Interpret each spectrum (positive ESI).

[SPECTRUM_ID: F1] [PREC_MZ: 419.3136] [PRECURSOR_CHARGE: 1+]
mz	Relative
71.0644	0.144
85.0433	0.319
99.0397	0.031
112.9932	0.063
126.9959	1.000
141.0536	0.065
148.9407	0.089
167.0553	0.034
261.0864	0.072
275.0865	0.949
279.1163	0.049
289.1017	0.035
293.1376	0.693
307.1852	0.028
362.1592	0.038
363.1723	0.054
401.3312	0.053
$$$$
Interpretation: Composition C26H43O4+; not identified further. This scan alone may not settle the call. Some main peaks are unassigned, so the spectrum may be mixed. RT 37.6 min.

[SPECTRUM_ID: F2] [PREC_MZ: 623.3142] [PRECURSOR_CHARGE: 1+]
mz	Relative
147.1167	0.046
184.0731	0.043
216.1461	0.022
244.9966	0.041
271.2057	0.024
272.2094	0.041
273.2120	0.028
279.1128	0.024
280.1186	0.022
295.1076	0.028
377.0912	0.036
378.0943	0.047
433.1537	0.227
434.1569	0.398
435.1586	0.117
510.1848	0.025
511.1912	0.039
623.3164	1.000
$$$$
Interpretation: Best ion formula, uncertain: C33H51O7P2+. What was isolated is the M+2 isotope of that ion. RT 38.0 min.

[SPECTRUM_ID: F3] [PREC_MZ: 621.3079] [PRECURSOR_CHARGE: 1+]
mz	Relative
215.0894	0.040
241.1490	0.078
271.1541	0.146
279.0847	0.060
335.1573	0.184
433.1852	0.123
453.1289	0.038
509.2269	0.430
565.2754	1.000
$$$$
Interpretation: Composition C33H51O7P2+; not identified further. This scan alone may not settle the call. Some main peaks are unassigned, so the spectrum may be mixed. RT 39.0 min.

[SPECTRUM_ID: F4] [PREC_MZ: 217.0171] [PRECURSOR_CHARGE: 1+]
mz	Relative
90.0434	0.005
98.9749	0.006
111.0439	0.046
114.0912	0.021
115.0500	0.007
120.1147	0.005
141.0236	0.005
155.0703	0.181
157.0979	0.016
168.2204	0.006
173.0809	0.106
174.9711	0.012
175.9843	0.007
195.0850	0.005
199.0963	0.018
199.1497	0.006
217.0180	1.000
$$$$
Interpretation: Small ions: 111.0439 C6H7O2+. RT 38.0 min.

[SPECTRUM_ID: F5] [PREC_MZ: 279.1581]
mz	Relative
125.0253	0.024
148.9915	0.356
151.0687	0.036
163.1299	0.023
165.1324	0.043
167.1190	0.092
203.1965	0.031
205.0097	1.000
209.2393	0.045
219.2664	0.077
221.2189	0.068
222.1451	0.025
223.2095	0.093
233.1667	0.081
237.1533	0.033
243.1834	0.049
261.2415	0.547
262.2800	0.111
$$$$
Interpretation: Composition C16H23O4+; not identified further. This scan alone may not settle the call. Some main peaks are unassigned, so the spectrum may be mixed. RT 38.4 min.

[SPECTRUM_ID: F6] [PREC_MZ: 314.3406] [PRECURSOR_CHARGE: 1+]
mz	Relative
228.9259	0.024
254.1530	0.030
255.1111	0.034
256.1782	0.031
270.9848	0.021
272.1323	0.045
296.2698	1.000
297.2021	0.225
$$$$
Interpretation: Best ion formula, uncertain: C20H44NO+. This scan alone may not settle the call. Some main peaks are unassigned, so the spectrum may be mixed. RT 38.2 min.

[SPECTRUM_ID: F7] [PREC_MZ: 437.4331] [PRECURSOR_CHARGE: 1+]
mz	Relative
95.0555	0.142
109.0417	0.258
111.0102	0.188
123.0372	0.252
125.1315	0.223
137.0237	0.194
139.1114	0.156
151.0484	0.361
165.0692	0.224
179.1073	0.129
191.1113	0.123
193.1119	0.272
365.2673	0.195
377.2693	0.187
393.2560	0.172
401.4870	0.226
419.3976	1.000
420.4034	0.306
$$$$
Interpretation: Composition C29H57O2+; not identified further. This scan alone may not settle the call. Some main peaks are unassigned, so the spectrum may be mixed. RT 38.2 min.

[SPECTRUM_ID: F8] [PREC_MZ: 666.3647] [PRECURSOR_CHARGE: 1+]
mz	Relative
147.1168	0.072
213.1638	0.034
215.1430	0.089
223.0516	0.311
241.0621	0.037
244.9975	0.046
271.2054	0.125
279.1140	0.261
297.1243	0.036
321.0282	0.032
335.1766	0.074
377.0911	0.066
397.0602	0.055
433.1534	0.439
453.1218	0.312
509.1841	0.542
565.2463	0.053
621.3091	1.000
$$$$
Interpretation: Neutral losses: C2H7N to 621.3091. Small ions: 147.1168 C11H15+. Formula candidates: C35H58NO7P2+ (score 0.33, explains 100%). RT 37.5 min.

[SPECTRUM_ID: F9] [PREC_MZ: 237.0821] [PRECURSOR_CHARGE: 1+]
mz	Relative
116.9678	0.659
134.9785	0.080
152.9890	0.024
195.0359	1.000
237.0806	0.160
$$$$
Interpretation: Reads as calcium adduct ion (CaC8H21O3S+). (p = 0.93). RT 37.7 min.

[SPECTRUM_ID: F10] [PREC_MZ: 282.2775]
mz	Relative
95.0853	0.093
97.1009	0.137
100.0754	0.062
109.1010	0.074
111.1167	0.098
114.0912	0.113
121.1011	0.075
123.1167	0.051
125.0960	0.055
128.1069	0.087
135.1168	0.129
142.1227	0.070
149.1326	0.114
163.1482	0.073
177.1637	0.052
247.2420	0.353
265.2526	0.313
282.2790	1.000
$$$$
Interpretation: Tentatively the lipid FA 18:1 amide (C18H35NO, [M+H]+). (p = 0.61). RT 37.5 min.
Peak formulas, by exact mass: 95.0853 C7H11+; 97.1009 C7H13+; 100.0754 C5H10NO+; 109.1010 C8H13+; 111.1167 C8H15+; 114.0912 C6H12NO+; 121.1011 C9H13+; 123.1167 C9H15+; 125.0960 C8H13O+; 128.1069 C7H14NO+; 135.1168 C10H15+; 142.1227 C8H16NO+; 149.1326 C11H17+; 247.2420 C18H31+ (H2O + NH3 lost); 265.2526 C18H33O+ (NH3 lost); 282.2790 C18H36NO+ precursor

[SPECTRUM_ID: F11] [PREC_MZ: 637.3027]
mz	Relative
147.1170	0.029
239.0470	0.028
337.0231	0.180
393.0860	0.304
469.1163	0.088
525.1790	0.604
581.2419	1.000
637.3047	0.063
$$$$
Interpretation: Neutral losses: C4H8 to 581.2419. Formula candidates: C29H49O15+ (score 0.77, explains 90%). If right, neutral C29H48O15, [M+H]+. If C29H49O15+: main product ions: 581.2419 C25H41O15+, 525.1790 C21H33O15+, 469.1163 C17H25O15+, 393.0860 C11H21O15+, 337.0231 C7H13O15+. RT 38.3 min.

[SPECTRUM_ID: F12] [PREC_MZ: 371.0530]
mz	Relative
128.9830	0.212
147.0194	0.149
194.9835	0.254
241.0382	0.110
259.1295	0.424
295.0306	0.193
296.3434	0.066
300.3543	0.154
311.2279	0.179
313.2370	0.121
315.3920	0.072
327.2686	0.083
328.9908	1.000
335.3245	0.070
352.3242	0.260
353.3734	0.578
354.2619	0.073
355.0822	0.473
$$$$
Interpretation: Reads as metal adduct ion. This scan alone may not settle the call. (p = 0.76). RT 38.7 min.

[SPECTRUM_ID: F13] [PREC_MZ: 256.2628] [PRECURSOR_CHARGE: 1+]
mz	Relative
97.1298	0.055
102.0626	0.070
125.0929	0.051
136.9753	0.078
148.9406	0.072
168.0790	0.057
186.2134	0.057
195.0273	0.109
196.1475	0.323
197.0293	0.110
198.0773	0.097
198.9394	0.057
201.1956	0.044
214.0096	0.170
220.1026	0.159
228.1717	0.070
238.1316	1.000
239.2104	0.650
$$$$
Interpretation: Best ion formula, uncertain: C16H34NO+. This scan alone may not settle the call. Some main peaks are unassigned, so the spectrum may be mixed. RT 38.2 min.

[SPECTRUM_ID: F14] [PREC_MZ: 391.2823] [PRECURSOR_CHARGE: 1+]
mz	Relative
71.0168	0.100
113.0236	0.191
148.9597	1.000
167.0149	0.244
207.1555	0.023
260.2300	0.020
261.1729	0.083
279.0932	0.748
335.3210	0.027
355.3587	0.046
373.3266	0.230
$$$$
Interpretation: Best ion formula, uncertain: C24H39O4+. Some main peaks are unassigned, so the spectrum may be mixed. RT 39.0 min.

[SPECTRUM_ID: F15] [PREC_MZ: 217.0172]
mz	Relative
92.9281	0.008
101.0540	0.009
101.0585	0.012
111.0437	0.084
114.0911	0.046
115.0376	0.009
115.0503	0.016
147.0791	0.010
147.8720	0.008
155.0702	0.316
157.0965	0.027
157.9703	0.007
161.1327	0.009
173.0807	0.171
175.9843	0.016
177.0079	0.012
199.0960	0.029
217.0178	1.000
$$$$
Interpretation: No annotation. RT 39.1 min.

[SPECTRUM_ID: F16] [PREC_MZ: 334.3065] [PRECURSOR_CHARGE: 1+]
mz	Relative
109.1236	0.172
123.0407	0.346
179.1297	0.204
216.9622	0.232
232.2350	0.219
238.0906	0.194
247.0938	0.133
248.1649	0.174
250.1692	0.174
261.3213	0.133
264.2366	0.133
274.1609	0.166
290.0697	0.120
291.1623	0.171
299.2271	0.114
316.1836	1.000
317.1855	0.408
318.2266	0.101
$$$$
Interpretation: Best ion formula, uncertain: C20H41NNaO+. This ion alone may not settle the call. RT 38.7 min.

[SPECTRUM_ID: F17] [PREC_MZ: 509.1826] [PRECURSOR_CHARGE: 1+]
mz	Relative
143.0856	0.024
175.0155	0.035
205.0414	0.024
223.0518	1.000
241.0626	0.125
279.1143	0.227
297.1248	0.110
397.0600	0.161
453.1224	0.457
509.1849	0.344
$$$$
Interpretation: Reads as metal adduct ion. (p = 0.66). RT 37.0 min.

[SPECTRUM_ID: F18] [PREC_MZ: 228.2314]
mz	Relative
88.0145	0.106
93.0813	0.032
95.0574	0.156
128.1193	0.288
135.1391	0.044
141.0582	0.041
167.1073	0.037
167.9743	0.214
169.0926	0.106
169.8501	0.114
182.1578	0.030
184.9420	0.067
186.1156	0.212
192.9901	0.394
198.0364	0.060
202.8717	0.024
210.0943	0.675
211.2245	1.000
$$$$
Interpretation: Best ion formula, uncertain: C14H30NO+. This scan alone may not settle the call. Some main peaks are unassigned, so the spectrum may be mixed. RT 38.4 min.

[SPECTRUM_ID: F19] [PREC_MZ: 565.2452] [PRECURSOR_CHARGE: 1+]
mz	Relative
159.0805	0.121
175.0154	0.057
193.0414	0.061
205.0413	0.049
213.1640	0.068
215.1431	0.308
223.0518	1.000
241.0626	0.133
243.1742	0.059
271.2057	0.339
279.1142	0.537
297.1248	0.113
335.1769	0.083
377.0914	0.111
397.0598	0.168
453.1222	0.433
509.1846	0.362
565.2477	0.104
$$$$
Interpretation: Best ion formula, uncertain: C29H43O7P2+. (p = 0.58). RT 36.9 min.
Peak formulas, by exact mass: 159.0805 C11H11O+; 175.0154 C6H8O4P+; 213.1640 C16H21+; 215.1431 C15H19O+; 223.0518 C11H12O3P+; 241.0626 C11H14O4P+; 243.1742 C17H23O+; 271.2057 C19H27O+; 279.1142 C15H20O3P+; 297.1248 C15H22O4P+; 335.1769 C19H28O3P+; 377.0914 C15H23O7P2+; 397.0598 C17H19O7P2+; 453.1222 C21H27O7P2+; 509.1846 C25H35O7P2+ (C4H8 lost); 565.2477 C29H43O7P2+ precursor

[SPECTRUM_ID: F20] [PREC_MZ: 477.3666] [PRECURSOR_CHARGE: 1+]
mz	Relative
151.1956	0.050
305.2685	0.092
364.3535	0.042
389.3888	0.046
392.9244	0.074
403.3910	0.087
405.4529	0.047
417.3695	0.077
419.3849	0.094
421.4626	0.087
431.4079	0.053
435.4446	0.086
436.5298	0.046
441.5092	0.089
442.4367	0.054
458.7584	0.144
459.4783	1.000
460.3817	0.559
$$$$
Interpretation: Best ion formula, uncertain: C28H49N2O4+. This scan alone may not settle the call. Some main peaks are unassigned, so the spectrum may be mixed. RT 38.9 min.

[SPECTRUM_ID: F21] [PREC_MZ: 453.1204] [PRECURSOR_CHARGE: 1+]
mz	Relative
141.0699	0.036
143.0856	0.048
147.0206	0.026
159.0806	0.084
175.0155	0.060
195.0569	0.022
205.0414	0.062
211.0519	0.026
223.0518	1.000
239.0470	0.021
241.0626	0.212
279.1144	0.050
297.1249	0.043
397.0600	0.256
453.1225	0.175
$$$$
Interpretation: Neutral losses: C4H8 to 397.0600. Formula candidates: C21H27O7P2+ (score 0.32, explains 100%). RT 37.2 min.

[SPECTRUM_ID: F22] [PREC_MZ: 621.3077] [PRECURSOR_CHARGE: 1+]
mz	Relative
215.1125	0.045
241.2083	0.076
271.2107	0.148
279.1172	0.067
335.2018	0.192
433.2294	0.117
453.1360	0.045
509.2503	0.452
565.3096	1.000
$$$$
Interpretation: Composition C33H51O7P2+; not identified further. This scan alone may not settle the call. Some main peaks are unassigned, so the spectrum may be mixed. RT 37.9 min.

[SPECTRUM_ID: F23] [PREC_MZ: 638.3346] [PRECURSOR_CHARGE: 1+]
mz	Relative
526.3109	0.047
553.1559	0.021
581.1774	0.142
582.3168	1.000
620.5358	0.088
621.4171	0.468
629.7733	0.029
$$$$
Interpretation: Best ion formula, uncertain: C33H54NO7P2+. This ion alone may not settle the call. Some main peaks are unassigned, so the spectrum may be mixed. RT 37.9 min.

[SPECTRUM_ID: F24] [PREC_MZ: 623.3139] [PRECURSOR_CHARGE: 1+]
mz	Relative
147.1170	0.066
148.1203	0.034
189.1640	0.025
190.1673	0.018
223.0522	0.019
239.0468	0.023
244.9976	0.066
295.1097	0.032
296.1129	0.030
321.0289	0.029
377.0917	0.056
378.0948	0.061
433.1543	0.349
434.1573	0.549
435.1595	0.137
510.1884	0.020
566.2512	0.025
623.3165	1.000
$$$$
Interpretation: Best ion formula, uncertain: C33H51O7P2+. What was isolated is the M+2 isotope of that ion. RT 36.9 min.

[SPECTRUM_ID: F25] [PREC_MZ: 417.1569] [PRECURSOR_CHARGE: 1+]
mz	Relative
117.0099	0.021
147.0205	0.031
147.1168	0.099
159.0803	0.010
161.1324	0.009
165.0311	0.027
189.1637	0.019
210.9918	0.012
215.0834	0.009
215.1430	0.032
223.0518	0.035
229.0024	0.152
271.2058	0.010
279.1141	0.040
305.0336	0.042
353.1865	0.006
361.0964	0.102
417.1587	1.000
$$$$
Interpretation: Ion C19H31O6P2+, likely [M+H]+ of C19H30O6P2; structure open. (p = 0.81). RT 37.6 min.
Ranked candidates for C19H30O6P2 [M+H]+: CC(C)(C)c1ccc(OP2OCC3(COP(O)OC3)CO2)c(C(C)(C)C)c1: 56%; something else: 44%
Peak formulas, by exact mass: 147.0205 C5H8O3P+; 147.1168 C11H15+; 159.0803 C11H11O+; 161.1324 C12H17+; 189.1637 C14H21+; 210.9918 C5H9O5P2+; 215.0834 C10H16O3P+; 215.1430 C15H19O+; 223.0518 C11H12O3P+; 229.0024 C5H11O6P2+; 279.1141 C15H20O3P+; 305.0336 C11H15O6P2+; 361.0964 C15H23O6P2+ (C4H8 lost); 417.1587 C19H31O6P2+ precursor

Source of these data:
Source: Homo sapiens
Instrument: LTQ Orbitrap Velos
This injection: treatment: MERS-CoV delta4b mutant infection; material: Calu-3 2B4 cells; method: lipidomics, positive mode; time: 3 hours
Data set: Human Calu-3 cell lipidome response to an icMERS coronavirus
